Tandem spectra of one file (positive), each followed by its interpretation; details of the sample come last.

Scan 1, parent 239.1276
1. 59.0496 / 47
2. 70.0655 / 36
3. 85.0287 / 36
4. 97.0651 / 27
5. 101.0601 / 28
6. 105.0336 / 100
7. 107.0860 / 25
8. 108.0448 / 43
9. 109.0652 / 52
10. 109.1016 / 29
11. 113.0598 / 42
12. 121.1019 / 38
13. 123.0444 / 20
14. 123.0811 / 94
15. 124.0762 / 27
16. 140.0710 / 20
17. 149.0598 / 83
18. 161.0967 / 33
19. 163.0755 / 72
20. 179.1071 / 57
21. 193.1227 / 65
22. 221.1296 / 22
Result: Losses from the precursor: CH2O2 to 193.1227, C2H4O2 to 179.1071, C5H8O4 to 107.0860. Low-mass fragments fit 123.0811 C8H11O+, 123.0444 C7H7O2+, 121.1019 C9H13+, 113.0598 C6H9O2+, 109.1016 C8H13+, 109.0652 C7H9O+, 107.0860 C8H11+, 101.0601 C5H9O2+, 97.0651 C6H9O+, 85.0287 C4H5O2+, 70.0655 C4H8N+, 59.0496 C3H7O+. Often a marker: 70.0655 (proline immonium); isomers are possible. No formula scored well. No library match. Observed at 3.2 min.

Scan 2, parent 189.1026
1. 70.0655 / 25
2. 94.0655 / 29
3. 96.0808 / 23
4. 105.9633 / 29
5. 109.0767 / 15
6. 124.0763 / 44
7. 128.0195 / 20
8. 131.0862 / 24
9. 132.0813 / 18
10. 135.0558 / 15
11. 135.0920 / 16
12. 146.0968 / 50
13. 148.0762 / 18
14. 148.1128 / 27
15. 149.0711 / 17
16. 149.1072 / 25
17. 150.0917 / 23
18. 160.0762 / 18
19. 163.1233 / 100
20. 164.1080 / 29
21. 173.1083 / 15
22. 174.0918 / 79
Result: The ion is C11H13N2O+. This scan alone may not settle the call. Observed at 3.2 min.
Peak assignments: 70.0655 C4H8N+; 94.0655 C6H8N+; 96.0808 C6H10N+; 109.0767 C6H9N2+; 124.0763 C7H10NO+; 131.0862 C10H11+; 132.0813 C9H10N+; 135.0558 C7H7N2O+; 135.0920 C8H11N2+; 146.0968 C10H12N+; 148.0762 C9H10NO+; 149.0711 C8H9N2O+; 150.0917 C9H12NO+; 160.0762 C10H10NO+

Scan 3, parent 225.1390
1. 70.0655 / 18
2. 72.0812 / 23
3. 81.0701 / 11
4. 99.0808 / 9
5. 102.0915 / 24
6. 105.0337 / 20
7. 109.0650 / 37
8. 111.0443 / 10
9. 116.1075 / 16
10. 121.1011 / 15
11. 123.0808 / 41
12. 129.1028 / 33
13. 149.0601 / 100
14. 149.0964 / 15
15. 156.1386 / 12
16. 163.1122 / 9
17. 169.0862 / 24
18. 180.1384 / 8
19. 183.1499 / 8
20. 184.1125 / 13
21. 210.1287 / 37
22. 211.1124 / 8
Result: Best ion formula, uncertain: C15H17N2+. May be an in-source fragment. Some main peaks are unassigned, so the spectrum may be mixed. Observed at 3.2 min.

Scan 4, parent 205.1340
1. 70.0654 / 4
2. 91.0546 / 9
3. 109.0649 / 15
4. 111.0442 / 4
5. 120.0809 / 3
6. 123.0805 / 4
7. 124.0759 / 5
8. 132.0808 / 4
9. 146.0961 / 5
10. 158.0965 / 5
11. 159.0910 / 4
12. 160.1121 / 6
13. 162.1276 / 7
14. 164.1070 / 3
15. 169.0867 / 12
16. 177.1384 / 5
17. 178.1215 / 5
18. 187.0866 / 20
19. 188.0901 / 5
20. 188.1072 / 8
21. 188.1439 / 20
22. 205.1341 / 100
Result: The ion is C12H17N2O+. Observed at 3.2 min.
Peak assignments: 70.0654 C4H8N+; 91.0546 C7H7+; 109.0649 C7H9O+; 120.0809 C8H10N+; 123.0805 C8H11O+; 124.0759 C7H10NO+; 132.0808 C9H10N+; 146.0961 C10H12N+; 158.0965 C11H12N+; 160.1121 C11H14N+; 162.1276 C11H16N+; 164.1070 C10H14NO+; 177.1384 C11H17N2+; 188.1072 C12H14NO+; 205.1341 precursor

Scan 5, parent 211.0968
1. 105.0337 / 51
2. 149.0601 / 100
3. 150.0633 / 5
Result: [M+H]+ of C11H14O4, probably 2-(2-Hydroxyethoxy)ethyl benzoate, O=C(OCCOCCO)c1ccccc1. Class: Benzene and substituted derivatives. Observed at 3.2 min.
Peak assignments: 105.0337 C7H5O+ benzoyl; 149.0601 C9H9O2+
Possible structures for C11H14O4 [M+H]+ (probability): 2-(2-Hydroxyethoxy)ethyl benzoate, O=C(OCCOCCO)c1ccccc1 (0.76); not listed (0.24)

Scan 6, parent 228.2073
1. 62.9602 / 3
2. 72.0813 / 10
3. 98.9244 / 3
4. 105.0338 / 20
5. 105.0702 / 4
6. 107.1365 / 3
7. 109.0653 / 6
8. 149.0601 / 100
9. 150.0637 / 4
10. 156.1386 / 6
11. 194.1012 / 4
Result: Best ion formula, uncertain: C12H26N3O+. This scan alone may not settle the call. Some main peaks are unassigned, so the spectrum may be mixed. Observed at 3.2 min.

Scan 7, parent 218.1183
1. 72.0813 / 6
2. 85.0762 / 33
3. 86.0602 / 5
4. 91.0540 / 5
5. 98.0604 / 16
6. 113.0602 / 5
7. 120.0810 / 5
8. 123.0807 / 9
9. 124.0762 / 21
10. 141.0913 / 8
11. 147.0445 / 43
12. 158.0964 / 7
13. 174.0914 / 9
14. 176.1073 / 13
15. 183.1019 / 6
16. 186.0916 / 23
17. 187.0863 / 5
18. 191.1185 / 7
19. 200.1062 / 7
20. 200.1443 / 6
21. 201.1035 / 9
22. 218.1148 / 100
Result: Losses from the precursor: CH4O to 186.0916, C2H2O to 176.1073, C2H4O2 to 158.0964. Low-mass fragments fit 158.0964 C11H12N+, 124.0762 C7H10NO+, 123.0807 C8H11O+, 120.0810 C8H10N+, 113.0602 C6H9O2+, 98.0604 C5H8NO+, 91.0540 C7H7+, 86.0602 C4H8NO+, 85.0762 C4H9N2+, 72.0813 C4H10N+. No formula scored well. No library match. Observed at 3.2 min.

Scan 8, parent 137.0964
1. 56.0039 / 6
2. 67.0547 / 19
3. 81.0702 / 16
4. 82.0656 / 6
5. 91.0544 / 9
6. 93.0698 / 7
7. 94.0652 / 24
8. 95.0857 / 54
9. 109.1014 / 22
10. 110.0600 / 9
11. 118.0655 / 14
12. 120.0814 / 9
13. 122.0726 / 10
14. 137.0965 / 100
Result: Losses from the precursor: CO to 109.1014, C2H2O to 95.0857, C2H6O to 91.0544. Low-mass fragments fit 109.1014 C8H13+, 95.0857 C7H11+, 94.0652 C6H8N+, 93.0698 C7H9+, 91.0544 C7H7+, 82.0656 C5H8N+, 81.0702 C6H9+, 67.0547 C5H7+. Often a marker: 91.0544 (benzyl or tropylium); isomers are possible. No formula scored well. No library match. Observed at 3.2 min.

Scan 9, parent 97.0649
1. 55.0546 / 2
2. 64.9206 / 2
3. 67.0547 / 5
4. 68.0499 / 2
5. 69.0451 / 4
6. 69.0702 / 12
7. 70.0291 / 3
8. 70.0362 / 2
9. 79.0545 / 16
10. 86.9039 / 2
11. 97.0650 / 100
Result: C6H9O+; most likely C6H8O as [M+H]+. No structure assigned. Observed at 3.2 min.
Peak assignments: 55.0546 C4H7+; 67.0547 C5H7+; 69.0702 C5H9+; 79.0545 C6H7+; 97.0650 precursor
Possible structures for C6H8O [M+H]+ (probability): 2-cyclohexen-1-one, O=C1C=CCCC1 (0.12); 3-methyl-2-cyclopenten-1-one, CC1=CC(=O)CC1 (0.11); CC1=CCCC1=O (0.06); not listed (0.71)

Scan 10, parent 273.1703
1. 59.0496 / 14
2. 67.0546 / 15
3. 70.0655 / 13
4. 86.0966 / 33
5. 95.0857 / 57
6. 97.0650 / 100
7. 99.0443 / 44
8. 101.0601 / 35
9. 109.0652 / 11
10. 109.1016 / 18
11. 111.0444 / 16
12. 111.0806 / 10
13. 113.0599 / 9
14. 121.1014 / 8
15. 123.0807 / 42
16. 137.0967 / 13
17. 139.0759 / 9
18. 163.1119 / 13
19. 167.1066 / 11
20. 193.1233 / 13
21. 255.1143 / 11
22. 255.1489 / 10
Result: Low-mass fragments fit 139.0759 C8H11O2+, 137.0967 C9H13O+, 123.0807 C8H11O+, 121.1014 C9H13+, 113.0599 C6H9O2+, 111.0806 C7H11O+, 111.0444 C6H7O2+, 109.1016 C8H13+, 109.0652 C7H9O+, 101.0601 C5H9O2+, 99.0443 C5H7O2+, 97.0650 C6H9O+, 95.0857 C7H11+, 86.0966 C5H12N+, 70.0655 C4H8N+, 67.0546 C5H7+, 59.0496 C3H7O+. Often a marker: 86.0966 (leucine or isoleucine immonium); isomers are possible. No formula scored well. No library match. Observed at 3.2 min.

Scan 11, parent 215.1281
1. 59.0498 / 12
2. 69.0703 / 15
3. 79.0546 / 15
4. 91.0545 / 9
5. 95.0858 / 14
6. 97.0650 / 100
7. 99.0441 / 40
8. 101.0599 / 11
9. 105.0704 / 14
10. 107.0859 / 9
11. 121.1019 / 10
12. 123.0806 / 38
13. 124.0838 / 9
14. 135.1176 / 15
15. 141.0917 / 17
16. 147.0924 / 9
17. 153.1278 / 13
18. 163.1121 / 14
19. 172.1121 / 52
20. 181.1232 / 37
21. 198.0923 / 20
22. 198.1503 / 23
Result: Losses from the precursor: C6H10O4 to 69.0703. Low-mass fragments fit 172.1121 C12H14N+, 163.1121 C11H15O+, 153.1278 C10H17O+, 147.0924 C9H11N2+, 141.0917 C8H13O2+, 135.1176 C10H15+, 123.0806 C8H11O+, 121.1019 C9H13+, 107.0859 C8H11+, 101.0599 C5H9O2+, 99.0441 C5H7O2+, 97.0650 C6H9O+, 95.0858 C7H11+, 79.0546 C6H7+, 69.0703 C5H9+, 59.0498 C3H7O+. No formula scored well. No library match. Observed at 3.3 min.

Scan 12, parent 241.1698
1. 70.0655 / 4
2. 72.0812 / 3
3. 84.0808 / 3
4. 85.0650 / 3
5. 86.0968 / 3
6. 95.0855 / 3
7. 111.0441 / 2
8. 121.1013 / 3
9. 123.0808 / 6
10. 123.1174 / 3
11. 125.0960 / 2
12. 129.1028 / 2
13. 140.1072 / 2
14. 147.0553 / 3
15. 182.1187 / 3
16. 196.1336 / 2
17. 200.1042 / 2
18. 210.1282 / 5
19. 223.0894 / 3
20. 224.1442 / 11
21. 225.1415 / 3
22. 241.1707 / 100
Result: Best ion formula, uncertain: C16H21N2+. Observed at 3.3 min.

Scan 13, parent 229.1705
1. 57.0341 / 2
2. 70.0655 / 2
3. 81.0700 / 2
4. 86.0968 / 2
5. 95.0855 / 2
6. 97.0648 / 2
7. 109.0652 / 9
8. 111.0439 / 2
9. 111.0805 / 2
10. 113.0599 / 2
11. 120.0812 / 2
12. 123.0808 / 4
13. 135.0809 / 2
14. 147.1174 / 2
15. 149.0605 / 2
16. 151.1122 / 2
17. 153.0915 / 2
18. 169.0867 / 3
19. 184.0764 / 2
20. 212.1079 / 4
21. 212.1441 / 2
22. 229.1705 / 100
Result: Losses from the precursor: NH3 to 212.1441. Low-mass fragments fit 147.1174 C11H15+, 120.0812 C8H10N+, 95.0855 C7H11+, 81.0700 C6H9+, 70.0655 C4H8N+. Often a marker: 120.0812 (phenylalanine immonium), 70.0655 (proline immonium); isomers are possible. No formula scored well. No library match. Observed at 3.3 min.

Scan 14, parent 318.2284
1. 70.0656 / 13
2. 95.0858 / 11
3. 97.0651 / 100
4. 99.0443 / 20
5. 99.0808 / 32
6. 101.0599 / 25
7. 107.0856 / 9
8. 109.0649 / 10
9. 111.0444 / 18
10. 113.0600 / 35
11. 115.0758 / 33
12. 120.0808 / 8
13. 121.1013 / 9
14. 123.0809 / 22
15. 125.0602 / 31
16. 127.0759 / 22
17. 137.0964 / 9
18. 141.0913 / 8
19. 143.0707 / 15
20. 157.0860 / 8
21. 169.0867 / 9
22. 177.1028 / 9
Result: C16H32NO5+; most likely C16H28O5 as [M+NH4]+. No structure assigned. Observed at 3.3 min.
Peak assignments: 95.0858 C7H11+; 97.0651 C6H9O+; 99.0443 C5H7O2+; 99.0808 C6H11O+; 101.0599 C5H9O2+; 107.0856 C8H11+; 109.0649 C7H9O+; 111.0444 C6H7O2+; 113.0600 C6H9O2+; 115.0758 C6H11O2+; 121.1013 C9H13+; 123.0809 C8H11O+; 125.0602 C7H9O2+; 127.0759 C7H11O2+; 137.0964 C9H13O+; 141.0913 C8H13O2+; 143.0707 C7H11O3+; 157.0860 C8H13O3+; 169.0867 C9H13O3+

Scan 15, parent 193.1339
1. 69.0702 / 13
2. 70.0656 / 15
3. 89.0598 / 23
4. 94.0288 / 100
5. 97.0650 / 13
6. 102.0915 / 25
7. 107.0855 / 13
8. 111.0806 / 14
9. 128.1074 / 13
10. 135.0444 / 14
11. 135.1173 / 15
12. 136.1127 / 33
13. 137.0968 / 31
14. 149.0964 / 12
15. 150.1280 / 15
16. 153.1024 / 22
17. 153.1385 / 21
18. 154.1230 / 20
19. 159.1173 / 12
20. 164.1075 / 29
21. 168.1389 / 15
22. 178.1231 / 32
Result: C11H17N2O+; most likely C11H16N2O as [M+H]+. No structure assigned. This scan alone may not settle the call. Observed at 3.3 min.
Peak assignments: 69.0702 C5H9+; 70.0656 C4H8N+; 94.0288 C5H4NO+; 97.0650 C6H9O+; 102.0915 C5H12NO+; 107.0855 C8H11+; 111.0806 C7H11O+; 128.1074 C7H14NO+; 135.1173 C10H15+; 136.1127 C9H14N+; 137.0968 C9H13O+; 149.0964 C10H13O+; 150.1280 C10H16N+; 153.1024 C8H13N2O+; 154.1230 C9H16NO+; 164.1075 C10H14NO+
Possible structures for C11H16N2O [M+H]+ (probability): Pozanicline, Cc1ncccc1OCC1CCCN1 (0.14); not listed (0.86)

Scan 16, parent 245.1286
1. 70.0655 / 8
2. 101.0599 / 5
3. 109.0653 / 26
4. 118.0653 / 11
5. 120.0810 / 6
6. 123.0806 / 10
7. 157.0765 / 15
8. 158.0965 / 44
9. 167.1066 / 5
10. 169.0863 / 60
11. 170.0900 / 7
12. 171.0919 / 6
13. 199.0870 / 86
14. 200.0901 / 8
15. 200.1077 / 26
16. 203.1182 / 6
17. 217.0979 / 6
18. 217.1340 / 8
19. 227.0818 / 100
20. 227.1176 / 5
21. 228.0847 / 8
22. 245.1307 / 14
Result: Best ion formula, uncertain: C14H17N2O2+. Another ion of the same compound would help confirm this. Observed at 3.3 min.
Peak assignments: 70.0655 C4H8N+; 101.0599 C5H9O2+; 109.0653 C7H9O+; 118.0653 C8H8N+; 120.0810 C8H10N+; 123.0806 C8H11O+; 157.0765 C10H9N2+; 158.0965 C11H12N+; 167.1066 C10H15O2+; 199.0870 C12H11N2O+; 200.1077 C13H14NO+; 203.1182 C12H15N2O+; 217.0979 C12H13N2O2+; 217.1340 C13H17N2O+; 227.1176 C14H15N2O+; 245.1307 precursor

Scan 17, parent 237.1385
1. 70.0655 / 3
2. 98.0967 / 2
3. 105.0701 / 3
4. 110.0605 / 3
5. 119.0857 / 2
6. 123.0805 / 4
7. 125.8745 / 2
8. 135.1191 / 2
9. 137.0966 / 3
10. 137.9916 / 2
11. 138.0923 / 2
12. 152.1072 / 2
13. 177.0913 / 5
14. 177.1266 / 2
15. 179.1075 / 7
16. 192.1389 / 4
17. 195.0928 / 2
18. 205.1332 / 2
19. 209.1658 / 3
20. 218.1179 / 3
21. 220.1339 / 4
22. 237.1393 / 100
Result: Losses from the precursor: C3H6 to 195.0928. Low-mass fragments fit 105.0701 C8H9+, 98.0967 C6H12N+, 70.0655 C4H8N+. Often a marker: 70.0655 (proline immonium); isomers are possible. No formula scored well. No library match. Observed at 3.4 min.

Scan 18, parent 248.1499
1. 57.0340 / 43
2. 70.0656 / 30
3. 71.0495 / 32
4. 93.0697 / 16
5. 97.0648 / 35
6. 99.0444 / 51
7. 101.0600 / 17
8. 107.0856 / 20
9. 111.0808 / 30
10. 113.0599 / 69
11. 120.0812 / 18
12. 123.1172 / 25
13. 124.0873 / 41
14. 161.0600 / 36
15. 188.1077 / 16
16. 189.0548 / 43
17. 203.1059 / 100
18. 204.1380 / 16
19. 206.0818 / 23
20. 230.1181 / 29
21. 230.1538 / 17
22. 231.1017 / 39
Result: Best ion formula, uncertain: C11H22NO5+. Observed at 3.4 min.
Peak assignments: 57.0340 C3H5O+; 71.0495 C4H7O+; 93.0697 C7H9+; 97.0648 C6H9O+; 99.0444 C5H7O2+; 101.0600 C5H9O2+; 107.0856 C8H11+; 111.0808 C7H11O+; 113.0599 C6H9O2+; 123.1172 C9H15+

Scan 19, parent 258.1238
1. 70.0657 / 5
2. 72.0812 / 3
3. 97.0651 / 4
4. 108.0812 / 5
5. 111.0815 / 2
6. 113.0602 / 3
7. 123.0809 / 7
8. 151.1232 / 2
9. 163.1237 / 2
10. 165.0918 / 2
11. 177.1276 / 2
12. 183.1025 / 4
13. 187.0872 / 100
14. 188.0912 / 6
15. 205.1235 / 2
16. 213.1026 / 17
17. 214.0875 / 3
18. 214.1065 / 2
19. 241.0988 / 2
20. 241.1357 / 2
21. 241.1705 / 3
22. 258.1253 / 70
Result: C14H16N3O2+; most likely C14H15N3O2 as [M+H]+. No structure assigned. This scan alone may not settle the call. Observed at 3.4 min.
Peak assignments: 70.0657 C4H8N+; 108.0812 C7H10N+; 123.0809 C8H11O+; 187.0872 C11H11N2O+; 213.1026 C13H13N2O+; 258.1253 precursor

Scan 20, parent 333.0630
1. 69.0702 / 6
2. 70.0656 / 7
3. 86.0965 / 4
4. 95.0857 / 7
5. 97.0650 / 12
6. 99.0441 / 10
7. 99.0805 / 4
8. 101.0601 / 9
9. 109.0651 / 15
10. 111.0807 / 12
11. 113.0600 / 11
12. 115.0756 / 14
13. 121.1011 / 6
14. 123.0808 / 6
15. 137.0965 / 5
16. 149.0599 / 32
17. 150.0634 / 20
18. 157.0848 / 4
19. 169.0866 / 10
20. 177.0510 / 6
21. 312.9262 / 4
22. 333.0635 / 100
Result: [M+Na]+ of C12H14N4O4S, probably Sulfadimethoxine, COc1cc(NS(=O)(=O)c2ccc(N)cc2)nc(OC)n1. Another ion of the same compound would help confirm this. Observed at 3.4 min.
Peak assignments: 69.0702 C5H9+; 70.0656 C4H8N+; 95.0857 C7H11+; 97.0650 C6H9O+; 99.0441 C5H7O2+; 99.0805 C6H11O+; 101.0601 C5H9O2+; 109.0651 C7H9O+; 111.0807 C7H11O+; 113.0600 C6H9O2+; 115.0756 C6H11O2+; 121.1011 C9H13+; 123.0808 C8H11O+; 137.0965 C9H13O+; 149.0599 C9H9O2+; 150.0634 C5H9N3NaO+; 169.0866 C9H13O3+; 177.0510 C6H8N3NaO2+•; 333.0635 precursor

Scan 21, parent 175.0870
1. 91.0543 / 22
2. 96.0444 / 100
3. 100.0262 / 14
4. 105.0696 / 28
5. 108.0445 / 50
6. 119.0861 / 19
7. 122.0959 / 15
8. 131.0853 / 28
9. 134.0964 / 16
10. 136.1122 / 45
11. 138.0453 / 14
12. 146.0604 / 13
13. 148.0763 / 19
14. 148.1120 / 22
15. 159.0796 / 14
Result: C10H11N2O+; most likely C10H10N2O as [M+H]+. No structure assigned. Observed at 3.4 min.
Peak assignments: 91.0543 C7H7+; 96.0444 C5H6NO+; 105.0696 C8H9+; 108.0445 C6H6NO+; 119.0861 C9H11+; 146.0604 C9H8NO+; 148.0763 C9H10NO+
Possible structures for C10H10N2O [M+H]+ (probability): N-but-3-ynylpyridine-3-carboxamide, C#CCCNC(=O)c1cccnc1 (0.41); not listed (0.59)

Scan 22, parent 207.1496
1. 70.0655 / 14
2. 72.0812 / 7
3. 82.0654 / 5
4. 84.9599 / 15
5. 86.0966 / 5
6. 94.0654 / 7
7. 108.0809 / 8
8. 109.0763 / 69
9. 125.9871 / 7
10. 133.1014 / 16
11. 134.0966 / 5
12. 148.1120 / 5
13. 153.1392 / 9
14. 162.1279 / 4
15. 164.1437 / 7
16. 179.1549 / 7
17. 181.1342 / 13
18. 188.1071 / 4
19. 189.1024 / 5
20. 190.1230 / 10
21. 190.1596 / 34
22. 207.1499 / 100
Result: C12H19N2O+; most likely C12H18N2O as [M+H]+. No structure assigned. Observed at 3.4 min.
Peak assignments: 70.0655 C4H8N+; 72.0812 C4H10N+; 82.0654 C5H8N+; 86.0966 C5H12N+; 94.0654 C6H8N+; 108.0809 C7H10N+; 109.0763 C6H9N2+; 133.1014 C10H13+; 134.0966 C9H12N+; 148.1120 C10H14N+; 153.1392 C9H17N2+; 162.1279 C11H16N+; 164.1437 C11H18N+; 179.1549 C11H19N2+; 181.1342 C10H17N2O+; 190.1230 C12H16NO+; 207.1499 precursor

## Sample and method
Organism or sample type: Homo sapiens
Acquired on: Q Exactive
Study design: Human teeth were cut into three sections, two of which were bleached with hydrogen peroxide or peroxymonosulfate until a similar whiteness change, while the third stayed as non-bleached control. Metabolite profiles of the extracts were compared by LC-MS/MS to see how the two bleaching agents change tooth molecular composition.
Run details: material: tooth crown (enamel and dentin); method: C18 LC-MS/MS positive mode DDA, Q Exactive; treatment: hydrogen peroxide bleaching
Title: phase 3 300 human teeth samples
MassIVE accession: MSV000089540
